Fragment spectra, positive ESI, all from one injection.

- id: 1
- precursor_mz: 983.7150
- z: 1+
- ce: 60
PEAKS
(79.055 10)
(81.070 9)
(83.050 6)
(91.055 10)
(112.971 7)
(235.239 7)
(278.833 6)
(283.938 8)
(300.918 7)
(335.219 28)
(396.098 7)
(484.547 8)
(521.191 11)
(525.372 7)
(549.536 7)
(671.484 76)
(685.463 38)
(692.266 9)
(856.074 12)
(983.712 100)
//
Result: Low-mass fragments fit 91.055 C7H7+, 83.050 C5H7O+, 81.070 C6H9+, 79.055 C6H7+. Formula: undetermined. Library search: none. Retention 12.5 min.

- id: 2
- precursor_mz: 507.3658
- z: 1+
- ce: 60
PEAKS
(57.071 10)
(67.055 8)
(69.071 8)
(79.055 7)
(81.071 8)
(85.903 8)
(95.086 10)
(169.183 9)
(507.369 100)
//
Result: Ion formula probably C28H52NaO6+. This spectrum alone may not be enough to confirm it. Retention 12.7 min.
Peaks:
  507.369: C28H52NaO6+ (precursor)
  95.086: C7H11+
  81.071: C6H9+
  79.055: C6H7+
  69.071: C5H9+
  67.055: C5H7+
  57.071: C4H9+

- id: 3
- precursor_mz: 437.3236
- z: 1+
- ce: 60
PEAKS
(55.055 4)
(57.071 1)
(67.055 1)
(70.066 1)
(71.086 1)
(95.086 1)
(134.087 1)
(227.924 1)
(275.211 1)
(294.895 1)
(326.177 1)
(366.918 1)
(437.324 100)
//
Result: Low-mass fragments fit 95.086 C7H11+, 71.086 C5H11+, 70.066 C4H8N+. Commonly read as 70.066 (proline immonium), though other structures fit. Formula: undetermined. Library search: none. Retention 12.1 min.

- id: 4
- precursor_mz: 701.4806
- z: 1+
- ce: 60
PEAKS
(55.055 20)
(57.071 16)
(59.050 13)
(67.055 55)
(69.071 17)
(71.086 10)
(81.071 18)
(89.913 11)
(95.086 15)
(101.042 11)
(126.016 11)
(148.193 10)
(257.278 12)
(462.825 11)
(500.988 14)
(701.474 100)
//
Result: Low-mass fragments fit 95.086 C7H11+, 81.071 C6H9+, 69.071 C5H9+, 59.050 C3H7O+. Formula: undetermined. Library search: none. The spectrum may be mixed. Retention 12.0 min.

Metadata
Source: Rattus norvegicus
Instrument: Thermo Q Exactive Orbitrap
Preparation in this study: Feces (100 mg) extracted with 75% methanol, sonicated, centrifuged and filtered; reversed-phase UPLC HSS T3 column, Thermo Q Exactive Orbitrap.
Sample: treatment: Rhododendron molle extract; material: feces; health: CCl4-induced liver fibrosis; time: 2 weeks; chromatography: Reversed phase; ACQUITY UPLC HSS T3 (100 x 2.1mm, 1.8um)
Study: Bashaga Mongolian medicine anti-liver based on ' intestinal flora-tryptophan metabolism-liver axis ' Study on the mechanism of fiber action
